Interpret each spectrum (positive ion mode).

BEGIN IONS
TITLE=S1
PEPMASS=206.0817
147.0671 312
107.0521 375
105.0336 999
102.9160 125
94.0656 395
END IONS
Best ion formula, uncertain: C11H12NO3+. Retention time: 26.7 min.
Annotated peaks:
94.0656 C6H8N+
105.0336 C7H5O+
Chance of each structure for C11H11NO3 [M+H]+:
methyl 2-phenyl-4,5-dihydro-1,3-oxazole-4-carboxylate, COC(=O)C1COC(c2ccccc2)=N1 0.16
something else 0.84

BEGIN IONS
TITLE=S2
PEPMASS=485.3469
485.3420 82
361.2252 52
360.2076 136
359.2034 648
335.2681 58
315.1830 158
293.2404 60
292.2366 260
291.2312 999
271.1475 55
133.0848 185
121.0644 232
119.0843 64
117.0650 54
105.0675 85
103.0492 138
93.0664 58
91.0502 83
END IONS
Best ion formula, uncertain: C27H49O7+. Retention time: 25.9 min.
Annotated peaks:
105.0675 C8H9+
119.0843 C9H11+
121.0644 C8H9O+
291.2312 C19H31O2+
335.2681 C25H35+
359.2034 C18H31O7+
485.3420 precursor
Chance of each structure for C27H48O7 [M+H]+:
CCCCCCCCCc1ccc(OCCOCCOCCOCCOCCOCCO)cc1 0.37
CCCCCCCCCc1ccccc1OCCOCCOCCOCCOCCOCCO 0.04
CCC(C)CCC(CC)c1ccc(OCCOCCOCCOCCOCCOCCO)cc1 0.03
CCCCCC(C)(CC)c1ccc(OCCOCCOCCOCCOCCOCCO)cc1 0.03
something else 0.53

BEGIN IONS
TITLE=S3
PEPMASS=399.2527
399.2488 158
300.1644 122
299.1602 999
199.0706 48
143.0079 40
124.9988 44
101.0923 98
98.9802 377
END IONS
[M+H]+ of C18H39O7P; best candidate, uncertain: Tri(butoxyethyl)phosphate, CCCCOCCOP(=O)(OCCOCCCC)OCCOCCCC. Retention time: 24.2 min.
Annotated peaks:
124.9988 C2H6O4P+
143.0079 C2H8O5P+
199.0706 C6H16O5P+
299.1602 C12H28O6P+
399.2488 precursor
Chance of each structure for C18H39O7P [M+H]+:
Tri(butoxyethyl)phosphate, CCCCOCCOP(=O)(OCCOCCCC)OCCOCCCC 0.73
tris[1-(2-methylpropoxy)ethyl] phosphate, CC(C)COC(C)OP(=O)(OC(C)OCC(C)C)OC(C)OCC(C)C 0.08
tris(1-propoxypropyl) phosphate, CCCOC(CC)OP(=O)(OC(CC)OCCC)OC(CC)OCCC 0.04
something else 0.15

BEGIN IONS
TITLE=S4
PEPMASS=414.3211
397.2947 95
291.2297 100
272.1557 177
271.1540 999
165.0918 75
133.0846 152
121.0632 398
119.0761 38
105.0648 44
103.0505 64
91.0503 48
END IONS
Tentatively CCCCCCC(C)(C)c1ccc(OCCOCCOCCOCCO)cc1 or a related isomer (C23H40O5, [M+NH4]+). Retention time: 26.0 min.
Annotated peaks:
121.0632 C8H9O+
165.0918 C10H13O2+
271.1540 C14H23O5+
397.2947 C23H41O5+ loss of NH3
Chance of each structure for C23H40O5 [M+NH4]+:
CCCCCCC(C)(C)c1ccc(OCCOCCOCCOCCO)cc1 0.41
something else 0.59

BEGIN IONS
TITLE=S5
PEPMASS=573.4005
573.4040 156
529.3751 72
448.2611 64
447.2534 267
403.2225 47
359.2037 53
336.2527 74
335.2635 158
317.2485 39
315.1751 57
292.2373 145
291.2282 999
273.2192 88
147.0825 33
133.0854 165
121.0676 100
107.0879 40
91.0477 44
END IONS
Best ion formula, uncertain: C31H57O9+. Retention time: 25.7 min.
Annotated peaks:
273.2192 C19H29O+
291.2282 C19H31O2+
359.2037 C18H31O7+
447.2534 C22H39O9+
529.3751 C29H53O8+ loss of C2H4O
Chance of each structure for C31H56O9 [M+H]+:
CCCCCCCCCc1ccc(OCCOCCOCCOCCOCCOCCOCCOCCO)cc1 0.19
CCCCCCC(C)(C)c1ccc(OCCOCCOCCOCCOCCOCCOCCOCCO)cc1 0.15
CCCCCC(C)(CC)c1ccc(OCCOCCOCCOCCOCCOCCOCCOCCO)cc1 0.06
CCCCC(CCCC)c1ccc(OCCOCCOCCOCCOCCOCCOCCOCCO)cc1 0.05
something else 0.55

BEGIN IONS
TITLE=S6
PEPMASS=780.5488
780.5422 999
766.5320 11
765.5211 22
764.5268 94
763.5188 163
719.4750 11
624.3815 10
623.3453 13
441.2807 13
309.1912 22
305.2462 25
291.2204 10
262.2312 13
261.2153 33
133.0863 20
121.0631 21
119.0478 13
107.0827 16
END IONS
Likely formula C40H74O13 ([M+NH4]+, ion C40H78NO13+). A better scan would help confirm this. Retention time: 26.1 min.
Annotated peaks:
119.0478 C8H7O+
121.0631 C8H9O+
133.0863 C6H13O3+
305.2462 C20H33O2+
309.1912 C14H29O7+
763.5188 C40H75O13+ loss of NH3
780.5422 precursor
Chance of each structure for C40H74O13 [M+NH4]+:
CCCCCCCCCCc1ccc(OCCOCCOCCOCCOCCOCCOCCOCCOCCOCCOCCOCCO)cc1 (in silico) 0.11
CCCCCCCCCc1cc(C)ccc1OCCOCCOCCOCCOCCOCCOCCOCCOCCOCCOCCOCCO 0.03
something else 0.86

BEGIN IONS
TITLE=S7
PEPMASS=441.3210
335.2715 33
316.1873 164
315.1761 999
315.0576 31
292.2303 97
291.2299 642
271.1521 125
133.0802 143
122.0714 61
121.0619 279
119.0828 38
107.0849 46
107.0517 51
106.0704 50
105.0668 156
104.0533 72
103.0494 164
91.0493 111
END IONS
Best ion formula, uncertain: C25H45O6+. This ion alone may not settle the call. Retention time: 26.0 min.
Annotated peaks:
107.0849 C8H11+
271.1521 C14H23O5+
291.2299 C19H31O2+
315.1761 C16H27O6+

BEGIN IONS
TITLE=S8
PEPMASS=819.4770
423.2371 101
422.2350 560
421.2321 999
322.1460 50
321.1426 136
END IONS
Best ion formula, uncertain: C36H78NaO14P2+. Retention time: 24.3 min.

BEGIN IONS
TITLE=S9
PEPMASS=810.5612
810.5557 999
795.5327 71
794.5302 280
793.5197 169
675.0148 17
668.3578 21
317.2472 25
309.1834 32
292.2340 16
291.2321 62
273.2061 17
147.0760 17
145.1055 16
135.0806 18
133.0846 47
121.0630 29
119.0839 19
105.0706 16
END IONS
Best ion formula, uncertain: C41H80NO14+. Retention time: 24.7 min.
Annotated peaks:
105.0706 C8H9+
119.0839 C9H11+
121.0630 C8H9O+
133.0846 C6H13O3+
135.0806 C9H11O+
273.2061 C15H29O4+
291.2321 C19H31O2+
309.1834 C21H25O2+
317.2472 C21H33O2+
793.5197 C41H77O14+ loss of NH3
794.5302 C40H76NO14+ loss of CH4
810.5557 precursor

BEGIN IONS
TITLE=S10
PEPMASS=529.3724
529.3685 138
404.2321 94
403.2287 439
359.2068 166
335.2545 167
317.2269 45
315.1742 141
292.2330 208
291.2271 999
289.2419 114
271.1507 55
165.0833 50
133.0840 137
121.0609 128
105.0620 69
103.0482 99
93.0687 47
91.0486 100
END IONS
Best ion formula, uncertain: C29H53O8+. This ion alone may not settle the call. Retention time: 25.8 min.
Annotated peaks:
93.0687 C7H9+
271.1507 C14H23O5+
291.2271 C19H31O2+
335.2545 C21H35O3+
359.2068 C18H31O7+
403.2287 C20H35O8+
529.3685 precursor

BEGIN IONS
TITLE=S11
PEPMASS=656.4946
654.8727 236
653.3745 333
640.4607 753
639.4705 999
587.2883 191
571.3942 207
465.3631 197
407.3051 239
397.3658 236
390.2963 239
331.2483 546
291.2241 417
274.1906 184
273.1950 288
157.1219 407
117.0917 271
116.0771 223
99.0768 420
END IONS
Ranked ion formulas (unconfirmed): C39H66N3O5+ (score 0.13, explains 82%). Retention time: 25.4 min.

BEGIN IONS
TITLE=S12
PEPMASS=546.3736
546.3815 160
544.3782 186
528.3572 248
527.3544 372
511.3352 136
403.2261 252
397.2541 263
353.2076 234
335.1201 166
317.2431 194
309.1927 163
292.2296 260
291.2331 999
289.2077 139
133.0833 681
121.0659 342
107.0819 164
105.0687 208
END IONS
Precursor loses H2O to 528.3572, H2O + NH3 to 511.3352. Ranked ion formulas (unconfirmed): C31H52N3O3S+ (score 0.29, explains 91%). Retention time: 24.6 min.

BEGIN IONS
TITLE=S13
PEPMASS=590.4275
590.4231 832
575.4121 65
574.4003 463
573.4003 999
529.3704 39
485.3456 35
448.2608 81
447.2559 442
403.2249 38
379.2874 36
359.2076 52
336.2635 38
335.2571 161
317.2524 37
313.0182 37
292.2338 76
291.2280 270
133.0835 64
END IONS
Best ion formula, uncertain: C31H60NO9+. Retention time: 25.1 min.
Annotated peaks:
291.2280 C19H31O2+
359.2076 C18H31O7+
447.2559 C22H39O9+
573.4003 C31H57O9+ loss of NH3
590.4231 precursor
Chance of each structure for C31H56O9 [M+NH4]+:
CCCCCCCCCc1ccc(OCCOCCOCCOCCOCCOCCOCCOCCO)cc1 0.13
CCCCCCC(C)(C)c1ccc(OCCOCCOCCOCCOCCOCCOCCOCCO)cc1 0.07
something else 0.80

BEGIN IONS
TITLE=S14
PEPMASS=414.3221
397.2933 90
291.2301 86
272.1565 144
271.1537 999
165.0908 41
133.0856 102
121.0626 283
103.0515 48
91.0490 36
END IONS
Tentatively CCCCCCC(C)(C)c1ccc(OCCOCCOCCOCCO)cc1 or a related isomer (C23H40O5, [M+NH4]+). Retention time: 26.0 min.
Annotated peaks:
121.0626 C8H9O+
165.0908 C10H13O2+
271.1537 C14H23O5+
397.2933 C23H41O5+ loss of NH3
Chance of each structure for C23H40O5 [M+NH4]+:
CCCCCCC(C)(C)c1ccc(OCCOCCOCCOCCO)cc1 0.41
something else 0.59

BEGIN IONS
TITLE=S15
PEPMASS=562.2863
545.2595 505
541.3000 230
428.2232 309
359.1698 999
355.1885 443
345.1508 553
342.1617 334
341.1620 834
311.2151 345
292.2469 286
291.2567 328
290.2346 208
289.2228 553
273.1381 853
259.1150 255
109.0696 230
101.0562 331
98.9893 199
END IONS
Precursor loses NH3 to 545.2595. Retention time: 23.0 min.

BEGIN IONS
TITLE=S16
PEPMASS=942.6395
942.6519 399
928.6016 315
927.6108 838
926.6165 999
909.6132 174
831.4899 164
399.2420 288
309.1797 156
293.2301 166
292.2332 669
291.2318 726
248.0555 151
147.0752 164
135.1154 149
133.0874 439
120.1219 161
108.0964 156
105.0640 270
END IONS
Low-mass fragments fit 105.0640 C3H9N2O2+. Retention time: 24.9 min.

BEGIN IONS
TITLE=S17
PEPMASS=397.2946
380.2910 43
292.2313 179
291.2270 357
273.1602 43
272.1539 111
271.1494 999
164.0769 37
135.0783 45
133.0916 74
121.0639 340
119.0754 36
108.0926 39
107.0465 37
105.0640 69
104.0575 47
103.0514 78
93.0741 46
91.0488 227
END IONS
Ion formula C23H41O5+; adduct and structure open. This ion alone may not settle the call. Some main peaks are unassigned, so the spectrum may be mixed. Retention time: 26.0 min.

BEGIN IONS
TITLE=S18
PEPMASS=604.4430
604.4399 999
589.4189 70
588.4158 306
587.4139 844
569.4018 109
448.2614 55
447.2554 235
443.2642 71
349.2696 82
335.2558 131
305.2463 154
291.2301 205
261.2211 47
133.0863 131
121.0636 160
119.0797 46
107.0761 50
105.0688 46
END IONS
Likely formula C32H58O9 ([M+NH4]+, ion C32H62NO9+). Retention time: 26.7 min.
Annotated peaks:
105.0688 C8H9+
121.0636 C8H9O+
261.2211 C18H29O+
291.2301 C19H31O2+
305.2463 C20H33O2+
447.2554 C22H39O9+
569.4018 C32H57O8+ loss of H2O + NH3
587.4139 C32H59O9+ loss of NH3
604.4399 precursor

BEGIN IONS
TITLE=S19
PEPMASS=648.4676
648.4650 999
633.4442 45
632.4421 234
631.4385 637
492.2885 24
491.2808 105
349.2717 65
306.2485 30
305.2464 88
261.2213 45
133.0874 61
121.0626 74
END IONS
Likely formula C34H62O10 ([M+NH4]+, ion C34H66NO10+). Retention time: 26.5 min.
Annotated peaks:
121.0626 C8H9O+
261.2213 C18H29O+
305.2464 C20H33O2+
349.2717 C22H37O3+
491.2808 C24H43O10+
631.4385 C34H63O10+ loss of NH3
648.4650 precursor
Chance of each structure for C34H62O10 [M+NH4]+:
CCCCCCCCCCc1ccc(OCCOCCOCCOCCOCCOCCOCCOCCOCCO)cc1 (in silico) 0.16
CCC(C)(C)c1ccc(OCCOCCOCCOCCOCCOCCOCCOCCOCCO)c(C(C)(C)CC)c1 0.07
something else 0.77

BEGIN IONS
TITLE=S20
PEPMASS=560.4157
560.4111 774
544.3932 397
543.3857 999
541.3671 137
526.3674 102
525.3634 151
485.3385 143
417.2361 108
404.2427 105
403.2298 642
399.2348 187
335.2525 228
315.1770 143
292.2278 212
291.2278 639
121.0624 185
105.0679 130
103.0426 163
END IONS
Precursor loses NH3 to 543.3857. Retention time: 26.3 min.

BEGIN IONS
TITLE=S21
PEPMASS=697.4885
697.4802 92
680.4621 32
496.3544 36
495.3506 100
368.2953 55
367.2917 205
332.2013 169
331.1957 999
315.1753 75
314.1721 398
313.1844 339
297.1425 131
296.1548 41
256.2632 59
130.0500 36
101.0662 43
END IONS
Ranked ion formulas (unconfirmed): C40H65N4O6+ (score 0.24, explains 97%). Retention time: 22.6 min.

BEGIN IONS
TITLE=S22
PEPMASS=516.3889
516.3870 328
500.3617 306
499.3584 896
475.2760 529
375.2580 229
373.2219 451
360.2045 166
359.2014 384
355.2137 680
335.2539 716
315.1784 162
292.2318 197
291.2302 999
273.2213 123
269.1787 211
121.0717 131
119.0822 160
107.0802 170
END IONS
Best ion formula, uncertain: C28H54NO7+. Retention time: 26.5 min.

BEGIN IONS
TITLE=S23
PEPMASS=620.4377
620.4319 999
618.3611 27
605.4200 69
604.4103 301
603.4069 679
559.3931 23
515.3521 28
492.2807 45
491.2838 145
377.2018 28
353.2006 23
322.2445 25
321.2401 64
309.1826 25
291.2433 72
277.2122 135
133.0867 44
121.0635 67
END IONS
[M+NH4]+ of C32H58O10; best candidate, uncertain: Igepal CA, CC(C)(C)CC(C)(C)c1ccc(OCCOCCOCCOCCOCCOCCOCCOCCOCCO)cc1. Retention time: 23.7 min.
Annotated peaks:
121.0635 C8H9O+
133.0867 C6H13O3+
277.2122 C18H29O2+
321.2401 C20H33O3+
491.2838 C24H43O10+
492.2807 C23H42NO10+
515.3521 C28H51O8+
603.4069 C32H59O10+ loss of NH3
620.4319 precursor
Chance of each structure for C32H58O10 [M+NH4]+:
Igepal CA, CC(C)(C)CC(C)(C)c1ccc(OCCOCCOCCOCCOCCOCCOCCOCCOCCO)cc1 0.50
something else 0.50

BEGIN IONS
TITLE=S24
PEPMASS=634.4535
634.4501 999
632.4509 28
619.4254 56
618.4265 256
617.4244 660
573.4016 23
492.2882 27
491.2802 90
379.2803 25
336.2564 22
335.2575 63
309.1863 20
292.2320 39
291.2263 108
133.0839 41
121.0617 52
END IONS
[M+NH4]+ of C33H60O10; best candidate, uncertain: Nonoxynol-9, CCCCCCCCCc1ccc(OCCOCCOCCOCCOCCOCCOCCOCCOCCO)cc1. Retention time: 25.0 min.
Annotated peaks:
133.0839 C6H13O3+
335.2575 C21H35O3+
491.2802 C24H43O10+
617.4244 C33H61O10+ loss of NH3
634.4501 precursor
Chance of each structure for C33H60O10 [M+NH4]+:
Nonoxynol-9, CCCCCCCCCc1ccc(OCCOCCOCCOCCOCCOCCOCCOCCOCCO)cc1 0.53
CCC(C)CCC(CC)c1ccc(OCCOCCOCCOCCOCCOCCOCCOCCOCCO)cc1 0.08
CCC(C)CC(C)(CC)c1ccc(OCCOCCOCCOCCOCCOCCOCCOCCOCCO)cc1 0.07
CCCCCCC(C)(C)c1ccc(OCCOCCOCCOCCOCCOCCOCCOCCOCCO)cc1 0.03
something else 0.29

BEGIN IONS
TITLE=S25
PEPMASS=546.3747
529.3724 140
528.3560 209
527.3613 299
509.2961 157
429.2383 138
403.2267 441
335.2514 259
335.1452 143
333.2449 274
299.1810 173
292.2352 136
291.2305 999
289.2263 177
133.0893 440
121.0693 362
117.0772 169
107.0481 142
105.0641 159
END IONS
Ranked ion formulas (unconfirmed): C27H52N3O8+ (score 0.09, explains 78%). Retention time: 24.6 min.

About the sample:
Organism or sample type: Bacteria (unidentified marine isolate)
Mass spectrometer: micrOTOF-Q II
Preparation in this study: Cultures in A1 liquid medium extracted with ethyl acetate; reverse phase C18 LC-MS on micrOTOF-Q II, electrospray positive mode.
Material: bacterial culture extract
Method: C18 reverse phase, ESI positive, micrOTOF-Q II
Extract: ethyl acetate
Medium: A1 liquid medium
Insecticidal activity class: C
Data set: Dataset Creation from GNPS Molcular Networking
Tags: Marine, Bacteria
